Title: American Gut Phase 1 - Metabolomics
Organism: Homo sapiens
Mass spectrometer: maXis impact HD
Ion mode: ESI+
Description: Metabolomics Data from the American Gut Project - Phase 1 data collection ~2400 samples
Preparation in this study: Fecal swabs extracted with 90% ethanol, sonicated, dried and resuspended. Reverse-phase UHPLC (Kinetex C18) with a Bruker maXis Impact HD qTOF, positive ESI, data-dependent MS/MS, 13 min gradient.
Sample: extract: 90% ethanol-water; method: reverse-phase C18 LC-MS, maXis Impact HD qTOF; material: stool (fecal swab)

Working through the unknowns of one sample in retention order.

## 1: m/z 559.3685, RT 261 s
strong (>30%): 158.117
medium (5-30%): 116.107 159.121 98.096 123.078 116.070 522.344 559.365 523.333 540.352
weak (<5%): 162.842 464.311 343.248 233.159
Fragments with one fitting formula: 116.107 C6H14NO+, 116.070 C5H10NO2+, 98.096 C6H12N+.

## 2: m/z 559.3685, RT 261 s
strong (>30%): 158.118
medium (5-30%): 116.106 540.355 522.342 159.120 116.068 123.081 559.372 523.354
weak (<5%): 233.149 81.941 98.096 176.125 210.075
Fragments with one fitting formula: 158.118 C8H16NO2+, 123.081 C8H11O+.

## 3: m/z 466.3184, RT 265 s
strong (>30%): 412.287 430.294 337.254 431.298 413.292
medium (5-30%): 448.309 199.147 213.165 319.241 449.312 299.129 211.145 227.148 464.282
The ion is C26H44NO6+.

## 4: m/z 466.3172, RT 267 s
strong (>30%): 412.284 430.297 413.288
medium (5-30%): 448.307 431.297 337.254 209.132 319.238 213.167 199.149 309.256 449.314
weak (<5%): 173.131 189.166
Tentatively glycocholic acid, CC(CCC(=O)NCC(=O)O)C1CCC2C3C(O)CC4CC(O)CCC4(C)C3CC(O)C12C (C26H43NO6, [M+H]+). Class: Steroids and steroid derivatives. (p = 0.68).
Possible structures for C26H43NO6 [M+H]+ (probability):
- glycocholic acid, CC(CCC(=O)NCC(=O)O)C1CCC2C3C(O)CC4CC(O)CCC4(C)C3CC(O)C12C, p=0.68
- CC(CCC(=O)NCC(=O)O)C1CCC2C3(O)CCC4CC(O)CCC4(C)C3CC(O)C12C, p=0.04
- none of these, p=0.28
Annotated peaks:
- m/z 173.131 C13H17+
- m/z 209.132 C16H17+
- m/z 309.256 C23H33+
- m/z 412.284 C26H38NO3+ (loss of 3 H2O)
- m/z 448.307 C26H42NO5+ (loss of H2O)

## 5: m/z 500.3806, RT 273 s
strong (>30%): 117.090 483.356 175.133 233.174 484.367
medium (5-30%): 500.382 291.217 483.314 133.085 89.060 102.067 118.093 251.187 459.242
Tentatively PPG (8), CC(O)COC(C)COC(C)COC(C)COC(C)COC(C)COC(C)COC(C)CO (C24H50O9, [M+NH4]+). (p = 0.52).
Possible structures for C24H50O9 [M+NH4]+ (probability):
- PPG (8), CC(O)COC(C)COC(C)COC(C)COC(C)COC(C)COC(C)COC(C)CO, p=0.52
- none of these, p=0.48
Annotated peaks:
- m/z 89.060 C4H9O2+
- m/z 117.090 C6H13O2+
- m/z 175.133 C9H19O3+
- m/z 233.174 C12H25O4+
- m/z 251.187 C15H25NO2+•
- m/z 500.382 C24H54NO9+ (precursor)

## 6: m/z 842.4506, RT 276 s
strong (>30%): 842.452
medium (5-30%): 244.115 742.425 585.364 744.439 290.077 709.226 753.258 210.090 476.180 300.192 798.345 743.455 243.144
Ion formula probably C42H68NO16+. This ion alone may not settle the call.

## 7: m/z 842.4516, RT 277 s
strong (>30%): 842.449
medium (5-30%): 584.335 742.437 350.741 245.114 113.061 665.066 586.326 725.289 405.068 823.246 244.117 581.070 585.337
Ion formula probably C42H68NO16+. This ion alone may not settle the call.

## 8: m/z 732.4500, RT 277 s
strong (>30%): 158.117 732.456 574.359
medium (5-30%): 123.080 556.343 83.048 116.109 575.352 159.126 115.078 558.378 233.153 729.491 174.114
Ion formula probably C37H66NO13+. Class: Organooxygen compounds. (p = 0.63).
Annotated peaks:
- m/z 83.048 C5H7O+
- m/z 123.080 C8H11O+
- m/z 158.117 C8H16NO2+
- m/z 233.153 C15H21O2+
- m/z 574.359 C29H52NO10+
- m/z 732.456 C37H66NO13+ (precursor)

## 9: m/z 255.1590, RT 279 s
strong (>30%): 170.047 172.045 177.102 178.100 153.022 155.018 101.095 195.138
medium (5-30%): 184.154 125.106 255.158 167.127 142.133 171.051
Ion formula probably C14H23O4+. A better scan would help confirm this. Much of the strong signal is not assigned to this ion.

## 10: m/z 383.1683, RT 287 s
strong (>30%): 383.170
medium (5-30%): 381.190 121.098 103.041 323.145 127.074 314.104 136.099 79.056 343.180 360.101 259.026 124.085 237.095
Ion formula probably C17H28NaO8+. A better scan would help confirm this.

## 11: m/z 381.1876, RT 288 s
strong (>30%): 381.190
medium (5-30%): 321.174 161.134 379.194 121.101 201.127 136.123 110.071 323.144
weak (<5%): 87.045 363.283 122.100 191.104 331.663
Ion formula probably C18H30NaO7+. A better scan would help confirm this.

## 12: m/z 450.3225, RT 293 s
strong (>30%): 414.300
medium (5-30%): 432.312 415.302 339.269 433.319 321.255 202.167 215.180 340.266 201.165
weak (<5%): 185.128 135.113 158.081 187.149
Tentatively glycodeoxycholic acid, CC(CCC(=O)NCC(=O)O)C1CCC2C3CCC4CC(O)CCC4(C)C3CC(O)C12C (C26H43NO5, [M+H]+). Class: Steroids and steroid derivatives. A better scan would help confirm this. (p = 0.54).
Possible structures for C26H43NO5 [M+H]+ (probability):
- glycodeoxycholic acid, CC(CCC(=O)NCC(=O)O)C1CCC2C3CCC4CC(O)CCC4(C)C3CC(O)C12C, p=0.54
- Glycohyodeoxycholic acid, CC(CCC(=O)NCC(=O)O)C1CCC2C3CC(O)C4CC(O)CCC4(C)C3CCC12C, p=0.04
- none of these, p=0.42
Annotated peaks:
- m/z 158.081 C7H12NO3+
- m/z 215.180 C16H23+
- m/z 339.269 C24H35O+
- m/z 414.300 C26H40NO3+ (loss of 2 H2O)
- m/z 432.312 C26H42NO4+ (loss of H2O)
- m/z 433.319 C26H43NO4+•

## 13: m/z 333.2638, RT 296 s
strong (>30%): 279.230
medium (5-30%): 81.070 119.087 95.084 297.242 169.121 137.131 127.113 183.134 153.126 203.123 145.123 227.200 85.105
Likely formula C18H36O5 ([M+H]+, ion C18H37O5+). Class: Fatty Acyls. (p = 0.83).
Annotated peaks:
- m/z 81.070 C6H9+
- m/z 95.084 C7H11+
- m/z 137.131 C10H17+
- m/z 145.123 C8H17O2+
- m/z 169.121 C10H17O2+
- m/z 227.200 C14H27O2+
- m/z 279.230 C18H31O2+ (loss of 3 H2O)
- m/z 297.242 C18H33O3+ (loss of 2 H2O)

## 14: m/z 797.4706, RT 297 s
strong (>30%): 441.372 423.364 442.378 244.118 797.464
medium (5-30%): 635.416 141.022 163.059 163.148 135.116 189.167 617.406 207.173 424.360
Ion formula probably C42H69O14+. (p = 0.58).
Possible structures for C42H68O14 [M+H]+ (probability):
- Soyasaponin III, CC1(C)CC(O)C2(C)CCC3(C)C(=CCC4C5(C)CCC(OC6OC(C(=O)O)C(O)C(O)C6OC6OC(CO)C(O)C(O)C6O)C(C)(CO)C5CCC43C)C2C1, p=0.14
- CC1(C)CCC2(CO)C(O)CC3(C)C(=CCC4C5(C)CCC(OC6OC(C(=O)O)C(O)C(OC7OC(CO)C(O)C(O)C7O)C6O)C(C)(C)C5CCC43C)C2C1, p=0.03
- none of these, p=0.83
Annotated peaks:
- m/z 135.116 C10H15+
- m/z 163.059 C6H11O5+
- m/z 163.148 C12H19+
- m/z 207.173 C14H23O+
- m/z 423.364 C30H47O+
- m/z 441.372 C30H49O2+
- m/z 442.378 C30H50O2+•
- m/z 617.406 C36H57O8+
- m/z 635.416 C36H59O9+
- m/z 797.464 C42H69O14+ (precursor)

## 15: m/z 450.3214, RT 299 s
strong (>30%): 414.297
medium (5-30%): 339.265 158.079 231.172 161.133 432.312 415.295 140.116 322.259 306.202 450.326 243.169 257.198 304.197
Tentatively glycodeoxycholic acid, CC(CCC(=O)NCC(=O)O)C1CCC2C3CCC4CC(O)CCC4(C)C3CC(O)C12C (C26H43NO5, [M+H]+). Class: Steroids and steroid derivatives. (p = 0.57).
Possible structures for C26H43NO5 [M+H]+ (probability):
- glycodeoxycholic acid, CC(CCC(=O)NCC(=O)O)C1CCC2C3CCC4CC(O)CCC4(C)C3CC(O)C12C, p=0.57
- Glycohyodeoxycholic acid, CC(CCC(=O)NCC(=O)O)C1CCC2C3CC(O)C4CC(O)CCC4(C)C3CCC12C, p=0.04
- none of these, p=0.39
Annotated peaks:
- m/z 231.172 C16H23O+
- m/z 322.259 C16H36NO5+
- m/z 414.297 C26H40NO3+ (loss of 2 H2O)
- m/z 432.312 C26H42NO4+ (loss of H2O)
- m/z 450.326 C26H44NO5+ (precursor)

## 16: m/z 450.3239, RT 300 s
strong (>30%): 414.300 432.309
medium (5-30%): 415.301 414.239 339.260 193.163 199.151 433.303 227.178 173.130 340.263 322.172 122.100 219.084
Likely formula C26H43NO5 ([M+H]+, ion C26H44NO5+). Class: Steroids and steroid derivatives. (p = 0.74).
Possible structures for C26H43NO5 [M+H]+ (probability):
- glycodeoxycholic acid, CC(CCC(=O)NCC(=O)O)C1CCC2C3CCC4CC(O)CCC4(C)C3CC(O)C12C, p=0.25
- Glycohyodeoxycholic acid, CC(CCC(=O)NCC(=O)O)C1CCC2C3CC(O)C4CC(O)CCC4(C)C3CCC12C, p=0.04
- none of these, p=0.71
Annotated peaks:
- m/z 227.178 C17H23+
- m/z 340.263 C23H34NO+
- m/z 414.300 C26H40NO3+ (loss of 2 H2O)
- m/z 432.309 C26H42NO4+ (loss of H2O)

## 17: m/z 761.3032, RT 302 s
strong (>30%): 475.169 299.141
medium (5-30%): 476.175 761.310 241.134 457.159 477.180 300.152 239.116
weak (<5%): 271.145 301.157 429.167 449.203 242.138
Tentatively C=CC1=C(C)C(=Cc2[nH]c(Cc3[nH]c(C=C4NC(=O)C(C)=C4C=C)c(C)c3CCC(=O)O)c(CCC(=O)OC3C(O)OC(C(=O)O)C(O)C3O)c2C)NC1=O or a related isomer (C39H44N4O12, [M+H]+). Class: Tetrapyrroles and derivatives. (p = 0.52).
Possible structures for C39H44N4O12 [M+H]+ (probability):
- Bilirubin glucuronide, C=CC1=C(C)C(=Cc2[nH]c(Cc3[nH]c(C=C4NC(=O)C(C)=C4C=C)c(C)c3CCC(=O)O)c(CCC(=O)OC3OC(C(=O)O)C(O)C(O)C3O)c2C)NC1=O, p=0.22
- mono(glucosyluronic acid)bilirubin, C=CC1=C(C)C(=Cc2[nH]c(Cc3[nH]c(C=C4NC(=O)C(C)=C4C=C)c(C)c3CCC(=O)OC3OC(C(=O)O)C(O)C(O)C3O)c(CCC(=O)O)c2C)NC1=O, p=0.13
- C=CC1=C(C)C(=Cc2[nH]c(Cc3[nH]c(C=C4NC(=O)C(C)=C4C=C)c(C)c3CCC(=O)O)c(CCC(=O)OC3C(O)OC(C(=O)O)C(O)C3O)c2C)NC1=O, p=0.12
- C=CC1=C(C)C(=Cc2[nH]c(Cc3[nH]c(C=C4NC(=O)C(C)=C4C=C)c(C)c3CCC(=O)OC3C(O)C(O)OC(C(=O)O)C3O)c(CCC(=O)O)c2C)NC1=O, p=0.04
- C=CC1=C(C)C(=Cc2[nH]c(Cc3[nH]c(C=C4NC(=O)C(C)=C4C=C)c(C)c3CCC(=O)O)c(CCC(=O)OC3C(O)C(O)OC(C(=O)O)C3O)c2C)NC1=O, p=0.03
- none of these, p=0.46
Annotated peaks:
- m/z 241.134 C15H17N2O+
- m/z 271.145 C16H19N2O2+
- m/z 457.159 C23H25N2O8+
- m/z 475.169 C23H27N2O9+
- m/z 761.310 C39H45N4O12+ (precursor)

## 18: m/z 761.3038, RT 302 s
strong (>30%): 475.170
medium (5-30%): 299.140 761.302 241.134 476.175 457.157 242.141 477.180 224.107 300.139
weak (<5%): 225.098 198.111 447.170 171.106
Tentatively C=CC1=C(C)C(=Cc2[nH]c(Cc3[nH]c(C=C4NC(=O)C(C)=C4C=C)c(C)c3CCC(=O)O)c(CCC(=O)OC3C(O)OC(C(=O)O)C(O)C3O)c2C)NC1=O or a related isomer (C39H44N4O12, [M+H]+). Class: Tetrapyrroles and derivatives. (p = 0.52).
Possible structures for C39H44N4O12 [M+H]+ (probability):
- Bilirubin glucuronide, C=CC1=C(C)C(=Cc2[nH]c(Cc3[nH]c(C=C4NC(=O)C(C)=C4C=C)c(C)c3CCC(=O)O)c(CCC(=O)OC3OC(C(=O)O)C(O)C(O)C3O)c2C)NC1=O, p=0.22
- mono(glucosyluronic acid)bilirubin, C=CC1=C(C)C(=Cc2[nH]c(Cc3[nH]c(C=C4NC(=O)C(C)=C4C=C)c(C)c3CCC(=O)OC3OC(C(=O)O)C(O)C(O)C3O)c(CCC(=O)O)c2C)NC1=O, p=0.13
- C=CC1=C(C)C(=Cc2[nH]c(Cc3[nH]c(C=C4NC(=O)C(C)=C4C=C)c(C)c3CCC(=O)O)c(CCC(=O)OC3C(O)OC(C(=O)O)C(O)C3O)c2C)NC1=O, p=0.12
- C=CC1=C(C)C(=Cc2[nH]c(Cc3[nH]c(C=C4NC(=O)C(C)=C4C=C)c(C)c3CCC(=O)OC3C(O)C(O)OC(C(=O)O)C3O)c(CCC(=O)O)c2C)NC1=O, p=0.04
- C=CC1=C(C)C(=Cc2[nH]c(Cc3[nH]c(C=C4NC(=O)C(C)=C4C=C)c(C)c3CCC(=O)O)c(CCC(=O)OC3C(O)C(O)OC(C(=O)O)C3O)c2C)NC1=O, p=0.03
- none of these, p=0.46
Annotated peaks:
- m/z 224.107 C15H14NO+
- m/z 225.098 C9H13N4O3+
- m/z 241.134 C15H17N2O+
- m/z 299.140 C17H19N2O3+
- m/z 475.170 C23H27N2O9+
- m/z 761.302 C39H45N4O12+ (precursor)

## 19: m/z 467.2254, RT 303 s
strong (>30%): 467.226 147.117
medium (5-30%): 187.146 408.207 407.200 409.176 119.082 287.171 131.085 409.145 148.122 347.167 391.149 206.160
Ion formula probably C22H36NaO9+. A better scan would help confirm this. (p = 0.76).
Annotated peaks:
- m/z 131.085 C10H11+
- m/z 147.117 C11H15+
- m/z 409.145 C18H26NaO9+ (loss of C4H10)
- m/z 467.226 C22H36NaO9+ (precursor)

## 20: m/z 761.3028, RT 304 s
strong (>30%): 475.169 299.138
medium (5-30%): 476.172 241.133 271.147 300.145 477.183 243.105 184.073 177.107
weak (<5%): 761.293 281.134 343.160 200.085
Tentatively C=CC1=C(C)C(=Cc2[nH]c(Cc3[nH]c(C=C4NC(=O)C(C)=C4C=C)c(C)c3CCC(=O)O)c(CCC(=O)OC3C(O)OC(C(=O)O)C(O)C3O)c2C)NC1=O or a related isomer (C39H44N4O12, [M+H]+). Class: Tetrapyrroles and derivatives. (p = 0.51).
Possible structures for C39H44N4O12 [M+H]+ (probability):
- Bilirubin glucuronide, C=CC1=C(C)C(=Cc2[nH]c(Cc3[nH]c(C=C4NC(=O)C(C)=C4C=C)c(C)c3CCC(=O)O)c(CCC(=O)OC3OC(C(=O)O)C(O)C(O)C3O)c2C)NC1=O, p=0.22
- mono(glucosyluronic acid)bilirubin, C=CC1=C(C)C(=Cc2[nH]c(Cc3[nH]c(C=C4NC(=O)C(C)=C4C=C)c(C)c3CCC(=O)OC3OC(C(=O)O)C(O)C(O)C3O)c(CCC(=O)O)c2C)NC1=O, p=0.13
- C=CC1=C(C)C(=Cc2[nH]c(Cc3[nH]c(C=C4NC(=O)C(C)=C4C=C)c(C)c3CCC(=O)O)c(CCC(=O)OC3C(O)OC(C(=O)O)C(O)C3O)c2C)NC1=O, p=0.12
- C=CC1=C(C)C(=Cc2[nH]c(Cc3[nH]c(C=C4NC(=O)C(C)=C4C=C)c(C)c3CCC(=O)OC3C(O)C(O)OC(C(=O)O)C3O)c(CCC(=O)O)c2C)NC1=O, p=0.04
- C=CC1=C(C)C(=Cc2[nH]c(Cc3[nH]c(C=C4NC(=O)C(C)=C4C=C)c(C)c3CCC(=O)O)c(CCC(=O)OC3C(O)C(O)OC(C(=O)O)C3O)c2C)NC1=O, p=0.03
- none of these, p=0.46
Annotated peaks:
- m/z 241.133 C15H17N2O+
- m/z 271.147 C21H19+
- m/z 299.138 C17H19N2O3+
- m/z 300.145 C14H22NO6+
- m/z 475.169 C23H27N2O9+
- m/z 761.293 C39H45N4O12+ (precursor)

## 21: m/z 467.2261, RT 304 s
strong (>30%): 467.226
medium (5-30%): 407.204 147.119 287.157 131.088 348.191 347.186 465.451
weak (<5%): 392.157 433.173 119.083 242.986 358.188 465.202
Ion formula probably C22H36NaO9+. A better scan would help confirm this.

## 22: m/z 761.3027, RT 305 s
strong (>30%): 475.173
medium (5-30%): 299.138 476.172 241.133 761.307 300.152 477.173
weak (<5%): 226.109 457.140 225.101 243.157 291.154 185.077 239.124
Tentatively C=CC1=C(C)C(=Cc2[nH]c(Cc3[nH]c(C=C4NC(=O)C(C)=C4C=C)c(C)c3CCC(=O)O)c(CCC(=O)OC3C(O)OC(C(=O)O)C(O)C3O)c2C)NC1=O or a related isomer (C39H44N4O12, [M+H]+). Class: Tetrapyrroles and derivatives. (p = 0.52).
Possible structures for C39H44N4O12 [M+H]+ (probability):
- Bilirubin glucuronide, C=CC1=C(C)C(=Cc2[nH]c(Cc3[nH]c(C=C4NC(=O)C(C)=C4C=C)c(C)c3CCC(=O)O)c(CCC(=O)OC3OC(C(=O)O)C(O)C(O)C3O)c2C)NC1=O, p=0.22
- mono(glucosyluronic acid)bilirubin, C=CC1=C(C)C(=Cc2[nH]c(Cc3[nH]c(C=C4NC(=O)C(C)=C4C=C)c(C)c3CCC(=O)OC3OC(C(=O)O)C(O)C(O)C3O)c(CCC(=O)O)c2C)NC1=O, p=0.13
- C=CC1=C(C)C(=Cc2[nH]c(Cc3[nH]c(C=C4NC(=O)C(C)=C4C=C)c(C)c3CCC(=O)O)c(CCC(=O)OC3C(O)OC(C(=O)O)C(O)C3O)c2C)NC1=O, p=0.12
- C=CC1=C(C)C(=Cc2[nH]c(Cc3[nH]c(C=C4NC(=O)C(C)=C4C=C)c(C)c3CCC(=O)OC3C(O)C(O)OC(C(=O)O)C3O)c(CCC(=O)O)c2C)NC1=O, p=0.04
- C=CC1=C(C)C(=Cc2[nH]c(Cc3[nH]c(C=C4NC(=O)C(C)=C4C=C)c(C)c3CCC(=O)O)c(CCC(=O)OC3C(O)C(O)OC(C(=O)O)C3O)c2C)NC1=O, p=0.03
- none of these, p=0.46
Annotated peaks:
- m/z 241.133 C15H17N2O+
- m/z 299.138 C17H19N2O3+
- m/z 761.307 C39H45N4O12+ (precursor)

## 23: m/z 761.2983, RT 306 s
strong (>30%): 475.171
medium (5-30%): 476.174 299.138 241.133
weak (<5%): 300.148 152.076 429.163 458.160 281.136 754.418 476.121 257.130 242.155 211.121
Tentatively C=CC1=C(C)C(=Cc2[nH]c(Cc3[nH]c(C=C4NC(=O)C(C)=C4C=C)c(C)c3CCC(=O)O)c(CCC(=O)OC3C(O)OC(C(=O)O)C(O)C3O)c2C)NC1=O or a related isomer (C39H44N4O12, [M+H]+). Class: Tetrapyrroles and derivatives. (p = 0.52).
Possible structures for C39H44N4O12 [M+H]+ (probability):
- Bilirubin glucuronide, C=CC1=C(C)C(=Cc2[nH]c(Cc3[nH]c(C=C4NC(=O)C(C)=C4C=C)c(C)c3CCC(=O)O)c(CCC(=O)OC3OC(C(=O)O)C(O)C(O)C3O)c2C)NC1=O, p=0.22
- mono(glucosyluronic acid)bilirubin, C=CC1=C(C)C(=Cc2[nH]c(Cc3[nH]c(C=C4NC(=O)C(C)=C4C=C)c(C)c3CCC(=O)OC3OC(C(=O)O)C(O)C(O)C3O)c(CCC(=O)O)c2C)NC1=O, p=0.13
- C=CC1=C(C)C(=Cc2[nH]c(Cc3[nH]c(C=C4NC(=O)C(C)=C4C=C)c(C)c3CCC(=O)O)c(CCC(=O)OC3C(O)OC(C(=O)O)C(O)C3O)c2C)NC1=O, p=0.12
- C=CC1=C(C)C(=Cc2[nH]c(Cc3[nH]c(C=C4NC(=O)C(C)=C4C=C)c(C)c3CCC(=O)OC3C(O)C(O)OC(C(=O)O)C3O)c(CCC(=O)O)c2C)NC1=O, p=0.04
- C=CC1=C(C)C(=Cc2[nH]c(Cc3[nH]c(C=C4NC(=O)C(C)=C4C=C)c(C)c3CCC(=O)O)c(CCC(=O)OC3C(O)C(O)OC(C(=O)O)C3O)c2C)NC1=O, p=0.03
- none of these, p=0.46
Annotated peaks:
- m/z 241.133 C15H17N2O+
- m/z 299.138 C17H19N2O3+
- m/z 475.171 C23H27N2O9+

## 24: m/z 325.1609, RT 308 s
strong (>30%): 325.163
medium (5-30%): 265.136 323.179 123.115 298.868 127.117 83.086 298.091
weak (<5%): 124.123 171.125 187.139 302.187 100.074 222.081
Ion formula probably C15H26NaO6+. A better scan would help confirm this.

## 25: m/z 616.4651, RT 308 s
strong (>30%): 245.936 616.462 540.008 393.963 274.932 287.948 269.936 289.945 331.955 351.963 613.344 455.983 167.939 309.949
Ion formula probably C30H66NO11+. A better scan would help confirm this. Much of the strong signal is not assigned to this ion.

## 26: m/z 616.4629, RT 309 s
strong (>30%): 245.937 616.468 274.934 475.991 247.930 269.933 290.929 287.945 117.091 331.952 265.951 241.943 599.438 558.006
Mass differences fit NH3 to 599.438.

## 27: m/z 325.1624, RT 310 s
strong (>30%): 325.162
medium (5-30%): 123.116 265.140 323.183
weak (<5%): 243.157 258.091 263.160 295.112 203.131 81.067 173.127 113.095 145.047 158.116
Ion formula probably C15H26NaO6+. A better scan would help confirm this. (p = 0.77).
Annotated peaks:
- m/z 123.116 C9H15+
- m/z 145.047 C4H10NaO4+
- m/z 263.160 C14H24NaO3+ (loss of CH2O3)
- m/z 265.140 C13H22NaO4+ (loss of C2H4O2)
- m/z 325.162 C15H26NaO6+ (precursor)

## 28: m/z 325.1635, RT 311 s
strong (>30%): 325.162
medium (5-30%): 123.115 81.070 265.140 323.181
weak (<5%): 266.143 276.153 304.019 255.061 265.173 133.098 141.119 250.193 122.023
Ion formula probably C15H26NaO6+. A better scan would help confirm this.

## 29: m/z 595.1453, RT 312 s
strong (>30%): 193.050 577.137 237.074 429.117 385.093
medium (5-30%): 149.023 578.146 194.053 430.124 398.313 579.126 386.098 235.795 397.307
Tentatively O=C(O)c1ccc(C(=O)OCCOC(=O)c2ccc(C(=O)OCCOC(=O)c3ccc(C(=O)OCCO)cc3)cc2)cc1 (C30H26O13, [M+H]+). (p = 0.56).
Possible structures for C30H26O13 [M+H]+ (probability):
- O=C(O)c1ccc(C(=O)OCCOC(=O)c2ccc(C(=O)OCCOC(=O)c3ccc(C(=O)OCCO)cc3)cc2)cc1, p=0.56
- none of these, p=0.44
Annotated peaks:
- m/z 149.023 C8H5O3+
- m/z 193.050 C10H9O4+
- m/z 237.074 C12H13O5+
- m/z 385.093 C20H17O8+
- m/z 429.117 C22H21O9+
- m/z 430.124 C22H22O9+•
- m/z 577.137 C30H25O12+ (loss of H2O)
